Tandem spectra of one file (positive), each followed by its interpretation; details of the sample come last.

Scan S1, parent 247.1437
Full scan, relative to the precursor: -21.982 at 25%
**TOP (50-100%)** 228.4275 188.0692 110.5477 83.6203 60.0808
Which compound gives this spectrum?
Ion formula probably C14H19N2O2+. Some main peaks are unassigned, so the spectrum may be mixed. Eluted at 212 s. Energy setting: 50.

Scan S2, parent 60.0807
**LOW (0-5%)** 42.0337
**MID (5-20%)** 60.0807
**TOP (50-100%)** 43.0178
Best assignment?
Ion formula probably C3H10N+. The spectrum may be mixed. Eluted at 212 s. Energy setting: 50.

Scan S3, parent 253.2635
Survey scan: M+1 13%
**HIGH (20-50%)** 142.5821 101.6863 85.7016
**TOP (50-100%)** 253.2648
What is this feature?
Ion formula probably C16H33N2+. This scan alone may not settle the call. Eluted at 212 s. Energy setting: 50.

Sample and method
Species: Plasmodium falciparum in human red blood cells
Acquired on: Thermo Orbitrap Exploris 240
Material: red blood cells
Health: infected
Strain: PfD7-GFP
Time: 8 h
Treatment: vehicle (DMSO)
Sample metadata: chromatography: HILIC; Atlantis Premier BEH Z-HILIC (100 x 2.1mm, 1.7um)
Study: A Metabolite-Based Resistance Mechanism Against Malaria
